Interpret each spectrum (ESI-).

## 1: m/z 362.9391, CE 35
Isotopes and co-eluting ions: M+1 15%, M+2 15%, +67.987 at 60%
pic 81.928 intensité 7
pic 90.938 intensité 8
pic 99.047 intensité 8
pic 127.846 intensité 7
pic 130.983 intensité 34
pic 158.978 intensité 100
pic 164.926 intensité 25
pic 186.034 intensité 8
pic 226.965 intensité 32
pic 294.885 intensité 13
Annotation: Likely inorganic or metal-containing ion. Observed at 11.6 min.

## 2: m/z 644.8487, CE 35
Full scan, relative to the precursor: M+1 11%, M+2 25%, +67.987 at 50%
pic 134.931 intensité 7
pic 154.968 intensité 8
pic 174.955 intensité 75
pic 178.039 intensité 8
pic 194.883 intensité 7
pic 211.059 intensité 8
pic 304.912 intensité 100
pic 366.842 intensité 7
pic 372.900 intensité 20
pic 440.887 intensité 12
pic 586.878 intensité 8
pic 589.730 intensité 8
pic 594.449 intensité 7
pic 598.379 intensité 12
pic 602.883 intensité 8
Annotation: Likely inorganic or metal-containing ion. Observed at 11.7 min.

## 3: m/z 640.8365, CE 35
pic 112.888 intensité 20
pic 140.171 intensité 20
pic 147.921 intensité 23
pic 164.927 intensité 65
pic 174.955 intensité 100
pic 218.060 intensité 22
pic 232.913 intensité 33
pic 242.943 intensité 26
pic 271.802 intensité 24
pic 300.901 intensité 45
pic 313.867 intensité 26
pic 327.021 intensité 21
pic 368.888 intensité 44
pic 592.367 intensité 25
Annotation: Likely inorganic or metal-containing ion. The spectrum may be mixed. Observed at 11.7 min.

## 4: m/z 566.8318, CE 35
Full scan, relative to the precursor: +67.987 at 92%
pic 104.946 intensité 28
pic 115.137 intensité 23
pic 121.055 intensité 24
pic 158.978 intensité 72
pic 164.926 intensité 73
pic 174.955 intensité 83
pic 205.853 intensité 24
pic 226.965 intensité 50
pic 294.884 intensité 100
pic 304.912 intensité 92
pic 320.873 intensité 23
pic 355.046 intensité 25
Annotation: Likely inorganic or metal-containing ion. Observed at 11.7 min.

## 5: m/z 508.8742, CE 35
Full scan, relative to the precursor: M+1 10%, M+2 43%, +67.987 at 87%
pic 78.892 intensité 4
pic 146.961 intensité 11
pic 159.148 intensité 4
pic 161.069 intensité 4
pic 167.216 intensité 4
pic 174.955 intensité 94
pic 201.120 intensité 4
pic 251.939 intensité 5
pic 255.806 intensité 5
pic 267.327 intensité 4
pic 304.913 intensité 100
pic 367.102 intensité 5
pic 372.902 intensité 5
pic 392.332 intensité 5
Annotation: Likely inorganic or metal-containing ion. Observed at 11.8 min.

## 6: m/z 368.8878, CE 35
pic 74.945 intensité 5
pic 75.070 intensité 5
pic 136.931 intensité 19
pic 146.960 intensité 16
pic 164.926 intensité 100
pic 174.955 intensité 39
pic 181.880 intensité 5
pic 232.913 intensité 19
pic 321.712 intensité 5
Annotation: Likely inorganic or metal-containing ion. The spectrum may be mixed. Observed at 11.8 min.

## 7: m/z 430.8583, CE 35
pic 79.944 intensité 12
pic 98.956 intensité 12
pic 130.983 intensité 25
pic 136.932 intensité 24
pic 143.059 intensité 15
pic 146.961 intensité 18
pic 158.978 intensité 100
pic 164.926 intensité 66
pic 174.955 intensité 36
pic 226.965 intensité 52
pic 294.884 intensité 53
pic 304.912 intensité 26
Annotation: Likely inorganic or metal-containing ion. The spectrum may be mixed. Observed at 11.9 min.

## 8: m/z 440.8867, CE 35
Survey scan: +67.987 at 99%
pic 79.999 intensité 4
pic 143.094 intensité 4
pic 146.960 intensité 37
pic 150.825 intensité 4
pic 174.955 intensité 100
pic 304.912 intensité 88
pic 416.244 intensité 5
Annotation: Likely inorganic or metal-containing ion. This scan alone may not settle the call. Observed at 11.9 min.

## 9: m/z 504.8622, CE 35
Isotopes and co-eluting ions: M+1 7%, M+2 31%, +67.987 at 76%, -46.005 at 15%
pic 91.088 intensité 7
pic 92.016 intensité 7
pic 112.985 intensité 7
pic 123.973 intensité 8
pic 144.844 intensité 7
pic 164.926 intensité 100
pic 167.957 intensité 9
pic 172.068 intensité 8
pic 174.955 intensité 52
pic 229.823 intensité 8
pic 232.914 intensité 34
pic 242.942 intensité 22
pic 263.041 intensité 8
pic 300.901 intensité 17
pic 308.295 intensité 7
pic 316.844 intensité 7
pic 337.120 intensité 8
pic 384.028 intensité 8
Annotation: Likely inorganic or metal-containing ion. Observed at 11.9 min.

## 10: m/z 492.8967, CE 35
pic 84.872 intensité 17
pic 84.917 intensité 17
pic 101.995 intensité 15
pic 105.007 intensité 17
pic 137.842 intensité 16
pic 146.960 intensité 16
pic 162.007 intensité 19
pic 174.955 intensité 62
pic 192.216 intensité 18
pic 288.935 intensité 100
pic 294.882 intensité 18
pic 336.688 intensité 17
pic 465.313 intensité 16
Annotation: Likely inorganic or metal-containing ion. The spectrum may be mixed. Observed at 12.0 min.

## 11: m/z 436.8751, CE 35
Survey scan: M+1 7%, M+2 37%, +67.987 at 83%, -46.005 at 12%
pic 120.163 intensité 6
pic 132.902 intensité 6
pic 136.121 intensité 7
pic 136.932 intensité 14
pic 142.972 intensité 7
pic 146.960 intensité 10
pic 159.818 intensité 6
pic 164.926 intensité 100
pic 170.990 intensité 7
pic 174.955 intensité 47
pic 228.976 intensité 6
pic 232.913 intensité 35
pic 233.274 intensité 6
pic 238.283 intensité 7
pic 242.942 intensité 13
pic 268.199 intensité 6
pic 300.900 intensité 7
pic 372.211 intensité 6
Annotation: Likely inorganic or metal-containing ion. Observed at 12.0 min.

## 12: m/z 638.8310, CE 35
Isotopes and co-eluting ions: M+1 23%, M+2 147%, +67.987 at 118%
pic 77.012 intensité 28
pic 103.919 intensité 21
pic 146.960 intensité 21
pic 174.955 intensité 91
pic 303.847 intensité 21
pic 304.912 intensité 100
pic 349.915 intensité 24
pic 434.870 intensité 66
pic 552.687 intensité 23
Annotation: Likely inorganic or metal-containing ion. Observed at 12.0 min.

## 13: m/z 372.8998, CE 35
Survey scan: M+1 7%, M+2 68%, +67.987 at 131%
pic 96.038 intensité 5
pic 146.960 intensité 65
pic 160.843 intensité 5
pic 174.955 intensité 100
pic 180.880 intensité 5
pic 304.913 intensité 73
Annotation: Likely inorganic or metal-containing ion. Observed at 12.0 min.

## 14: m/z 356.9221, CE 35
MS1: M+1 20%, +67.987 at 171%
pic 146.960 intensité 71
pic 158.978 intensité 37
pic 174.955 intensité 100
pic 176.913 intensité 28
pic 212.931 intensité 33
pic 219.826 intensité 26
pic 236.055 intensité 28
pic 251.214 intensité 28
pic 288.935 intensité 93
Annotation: Likely inorganic or metal-containing ion. Observed at 12.0 min.

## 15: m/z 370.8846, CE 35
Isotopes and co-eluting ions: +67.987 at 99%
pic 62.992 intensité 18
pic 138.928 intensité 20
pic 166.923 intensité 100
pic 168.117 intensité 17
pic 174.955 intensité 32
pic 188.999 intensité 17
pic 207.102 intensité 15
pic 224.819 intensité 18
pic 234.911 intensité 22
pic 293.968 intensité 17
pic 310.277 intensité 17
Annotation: Likely inorganic or metal-containing ion. Observed at 12.0 min.

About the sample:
Species: Homo sapiens
Acquired on: Obitrap ID-X Tribrid
Study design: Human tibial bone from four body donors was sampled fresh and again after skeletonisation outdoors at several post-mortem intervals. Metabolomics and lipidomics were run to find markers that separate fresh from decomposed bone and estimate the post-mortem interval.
Method: HILIC, negative ESI, metabolomics
Time: 872 days post-mortem
Material: tibial bone
Decomposition stage: Skeletonised
Clinical group: deceased body donor
Study: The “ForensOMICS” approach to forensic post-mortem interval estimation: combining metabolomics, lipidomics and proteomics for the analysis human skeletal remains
